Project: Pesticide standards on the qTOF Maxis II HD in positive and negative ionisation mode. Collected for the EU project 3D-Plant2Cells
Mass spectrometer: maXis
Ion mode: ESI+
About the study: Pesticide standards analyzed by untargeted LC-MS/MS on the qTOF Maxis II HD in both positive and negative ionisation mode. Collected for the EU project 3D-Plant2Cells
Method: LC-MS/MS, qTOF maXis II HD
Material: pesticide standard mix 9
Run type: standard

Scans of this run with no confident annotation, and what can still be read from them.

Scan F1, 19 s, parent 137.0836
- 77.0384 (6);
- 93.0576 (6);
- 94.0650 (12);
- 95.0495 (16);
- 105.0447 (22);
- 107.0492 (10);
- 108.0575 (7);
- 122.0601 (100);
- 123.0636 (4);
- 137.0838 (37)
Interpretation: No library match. Formula: undetermined. By mass alone: 105.0447 C6H5N2+, 95.0495 C6H7O+, 94.0650 C6H8N+, 77.0384 C6H5+.

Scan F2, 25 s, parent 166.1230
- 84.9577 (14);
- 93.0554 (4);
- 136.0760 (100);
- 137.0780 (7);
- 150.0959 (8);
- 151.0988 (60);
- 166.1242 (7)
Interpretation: Tentative composition C10H16NO+. May be an in-source fragment. Confidence 0.89.
Peaks:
- 166.1242: precursor
- 151.0988: C9H13NO+•
- 136.0760: C8H10NO+ loss of C2H6

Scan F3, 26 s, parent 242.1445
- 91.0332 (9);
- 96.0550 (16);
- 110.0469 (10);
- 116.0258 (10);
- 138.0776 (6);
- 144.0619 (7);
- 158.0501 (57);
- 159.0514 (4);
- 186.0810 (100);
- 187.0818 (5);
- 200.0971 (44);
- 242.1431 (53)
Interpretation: Tentatively Terbutryn, CCNc1nc(NC(C)(C)C)nc(SC)n1 (C10H19N5S, [M+H]+). Confidence 0.68.
Chance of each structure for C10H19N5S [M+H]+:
- Terbutryn, CCNc1nc(NC(C)(C)C)nc(SC)n1: 0.68
- Prometryn, CSc1nc(NC(C)C)nc(NC(C)C)n1: 0.19
- something else: 0.13
Peaks:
- 242.1431: precursor
- 200.0971: C7H14N5S+ loss of C3H6
- 186.0810: C6H12N5S+ loss of C4H8
- 138.0776: C5H8N5+
- 96.0550: C4H6N3+
- 91.0332: C2H7N2S+

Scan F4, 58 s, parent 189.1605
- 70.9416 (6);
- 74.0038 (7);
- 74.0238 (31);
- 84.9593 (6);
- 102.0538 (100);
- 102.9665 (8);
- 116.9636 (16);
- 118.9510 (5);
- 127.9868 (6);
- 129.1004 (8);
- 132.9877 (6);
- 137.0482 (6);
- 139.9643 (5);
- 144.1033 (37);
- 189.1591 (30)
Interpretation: Tentative composition C9H21N2O2+. This spectrum alone may not be enough to confirm it.

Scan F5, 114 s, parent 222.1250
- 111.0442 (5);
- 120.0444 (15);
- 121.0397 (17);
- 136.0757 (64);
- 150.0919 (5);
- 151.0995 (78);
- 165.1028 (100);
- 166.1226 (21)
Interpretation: [M+H]+ of C11H15N3O2, probably Formetanate, CNC(=O)Oc1cccc(N=CN(C)C)c1. Likely class: Benzene and substituted derivatives. Confidence 0.89.
Chance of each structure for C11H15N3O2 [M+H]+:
- Formetanate, CNC(=O)Oc1cccc(N=CN(C)C)c1: 0.89
- something else: 0.11
Peaks:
- 166.1226: C10H16NO+ loss of CN2O
- 165.1028: C9H13N2O+ (*Oc1cccc(N=CN(C)C)c1)
- 151.0995: C9H13NO+•
- 150.0919: C9H12NO+ loss of C2H4N2O
- 136.0757: C8H10NO+ loss of C3H6N2O
- 121.0397: C6H5N2O+
- 120.0444: C7H6NO+
- 111.0442: C6H7O2+

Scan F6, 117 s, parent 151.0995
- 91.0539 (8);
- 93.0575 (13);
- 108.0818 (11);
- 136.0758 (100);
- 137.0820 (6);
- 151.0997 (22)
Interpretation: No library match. Formula: undetermined. By mass alone: 108.0818 C7H10N+, 91.0539 C7H7+.

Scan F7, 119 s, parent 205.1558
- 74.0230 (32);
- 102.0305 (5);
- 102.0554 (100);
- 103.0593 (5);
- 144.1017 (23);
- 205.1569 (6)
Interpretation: Likely formula C9H20N2O3 ([M+H]+, ion C9H21N2O3+). Confidence 0.87.
Peaks:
- 205.1569: precursor
- 144.1017: C7H14NO2+ loss of C2H7NO
- 102.0554: C4H8NO2+
- 74.0230: C2H4NO2+

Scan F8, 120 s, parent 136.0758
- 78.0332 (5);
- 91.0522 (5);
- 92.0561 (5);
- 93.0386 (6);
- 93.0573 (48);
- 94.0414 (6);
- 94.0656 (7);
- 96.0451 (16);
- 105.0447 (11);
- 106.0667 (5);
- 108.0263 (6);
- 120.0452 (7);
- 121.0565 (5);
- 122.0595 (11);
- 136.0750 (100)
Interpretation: Tentative composition C8H10NO+. May be an in-source fragment. Confidence 0.86.
Peaks:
- 136.0750: precursor
- 122.0595: C7H8NO+ loss of CH2
- 120.0452: C7H6NO+ loss of CH4
- 96.0451: C5H6NO+ loss of C3H4
- 94.0656: C6H8N+ loss of C2H2O
- 94.0414: C6H6O+•
- 93.0573: C6H7N+•
- 78.0332: C5H4N+ loss of C3H6O

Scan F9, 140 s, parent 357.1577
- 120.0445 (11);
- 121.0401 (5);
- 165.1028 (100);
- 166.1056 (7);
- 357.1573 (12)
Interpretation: Tentative composition C18H21N4O4+. Confidence 0.70.
Peaks:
- 357.1573: precursor
- 165.1028: C9H13N2O+
- 121.0401: C6H5N2O+
- 120.0445: C7H6NO+

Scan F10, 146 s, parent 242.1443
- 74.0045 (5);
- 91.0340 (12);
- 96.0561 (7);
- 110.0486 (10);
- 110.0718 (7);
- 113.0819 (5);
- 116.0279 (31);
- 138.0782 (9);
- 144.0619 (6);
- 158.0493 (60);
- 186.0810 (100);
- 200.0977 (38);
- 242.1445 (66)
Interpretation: Tentatively Terbutryn, CCNc1nc(NC(C)(C)C)nc(SC)n1 (C10H19N5S, [M+H]+). Confidence 0.68.
Chance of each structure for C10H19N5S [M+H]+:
- Terbutryn, CCNc1nc(NC(C)(C)C)nc(SC)n1: 0.68
- Prometryn, CSc1nc(NC(C)C)nc(NC(C)C)n1: 0.19
- something else: 0.13
Peaks:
- 242.1445: precursor
- 200.0977: C7H14N5S+ loss of C3H6
- 186.0810: C6H12N5S+ loss of C4H8
- 138.0782: C5H8N5+
- 116.0279: C3H6N3S+
- 113.0819: C4H9N4+
- 110.0718: C5H8N3+
- 96.0561: C4H6N3+

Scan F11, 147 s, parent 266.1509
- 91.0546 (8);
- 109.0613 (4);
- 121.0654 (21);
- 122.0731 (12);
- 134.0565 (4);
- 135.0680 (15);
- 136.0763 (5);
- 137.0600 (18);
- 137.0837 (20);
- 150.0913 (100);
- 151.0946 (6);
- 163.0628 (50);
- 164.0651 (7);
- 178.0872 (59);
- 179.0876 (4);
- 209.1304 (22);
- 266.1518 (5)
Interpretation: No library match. Formula candidates: C13H20N3O3+ (87% of fragment height). By mass alone: 121.0654 C8H9O+, 91.0546 C7H7+.

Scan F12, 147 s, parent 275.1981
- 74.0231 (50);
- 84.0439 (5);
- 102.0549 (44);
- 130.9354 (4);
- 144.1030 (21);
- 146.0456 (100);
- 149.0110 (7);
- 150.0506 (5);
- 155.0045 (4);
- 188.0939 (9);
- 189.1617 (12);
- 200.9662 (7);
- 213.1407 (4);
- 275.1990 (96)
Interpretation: Likely formula C13H26N2O4 ([M+H]+, ion C13H27N2O4+). Confidence 0.80.
Peaks:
- 275.1990: precursor
- 146.0456: C5H8NO4+
- 144.1030: C7H14NO2+
- 102.0549: C4H8NO2+
- 84.0439: C4H6NO+
- 74.0231: C2H4NO2+

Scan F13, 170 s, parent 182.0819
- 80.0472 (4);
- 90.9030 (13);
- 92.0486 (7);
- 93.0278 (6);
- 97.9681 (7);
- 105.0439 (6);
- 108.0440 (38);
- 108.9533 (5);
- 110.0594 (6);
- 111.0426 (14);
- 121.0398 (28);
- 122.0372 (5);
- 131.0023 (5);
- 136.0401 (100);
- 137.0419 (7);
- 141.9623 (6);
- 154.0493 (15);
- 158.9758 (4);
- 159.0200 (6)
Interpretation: Tentative composition C9H12NO3+. This spectrum alone may not be enough to confirm it. Confidence 0.77.
Peaks:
- 154.0493: C7H8NO3+ loss of C2H4
- 136.0401: C7H6NO2+ loss of C2H6O
- 110.0594: C6H8NO+ loss of C3H4O2
- 108.0440: C6H6NO+ loss of C3H6O2

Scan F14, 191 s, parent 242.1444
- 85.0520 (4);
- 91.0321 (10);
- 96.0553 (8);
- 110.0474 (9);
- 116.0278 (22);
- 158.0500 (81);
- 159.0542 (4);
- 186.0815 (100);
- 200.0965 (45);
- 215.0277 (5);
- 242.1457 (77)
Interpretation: Tentatively Terbutryn, CCNc1nc(NC(C)(C)C)nc(SC)n1 (C10H19N5S, [M+H]+). Confidence 0.68.
Chance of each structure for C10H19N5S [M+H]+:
- Terbutryn, CCNc1nc(NC(C)(C)C)nc(SC)n1: 0.68
- Prometryn, CSc1nc(NC(C)C)nc(NC(C)C)n1: 0.19
- something else: 0.13
Peaks:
- 242.1457: precursor
- 200.0965: C7H14N5S+ loss of C3H6
- 186.0815: C6H12N5S+ loss of C4H8
- 116.0278: C3H6N3S+
- 96.0553: C4H6N3+
- 91.0321: C2H7N2S+

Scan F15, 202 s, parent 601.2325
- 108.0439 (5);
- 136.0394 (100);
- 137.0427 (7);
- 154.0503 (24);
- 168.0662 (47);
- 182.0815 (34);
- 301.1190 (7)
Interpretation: [2M+H]+ of C16H16N2O4, probably Desmedipham, CCOC(=O)Nc1cccc(OC(=O)Nc2ccccc2)c1. This ion alone may not settle the call. Confidence 0.84.
Peaks:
- 301.1190: C16H17N2O4+
- 182.0815: C9H12NO3+ (*Oc1cccc(NC(=O)OCC)c1)
- 168.0662: C8H10NO3+
- 154.0503: C7H8NO3+
- 136.0394: C7H6NO2+ (*OC(=O)Nc1ccccc1)
- 108.0439: C6H6NO+

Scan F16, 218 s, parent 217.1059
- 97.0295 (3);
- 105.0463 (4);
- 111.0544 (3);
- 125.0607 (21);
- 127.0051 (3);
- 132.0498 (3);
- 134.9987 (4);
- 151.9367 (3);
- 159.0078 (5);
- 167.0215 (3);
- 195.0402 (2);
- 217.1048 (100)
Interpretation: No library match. Formula: undetermined.
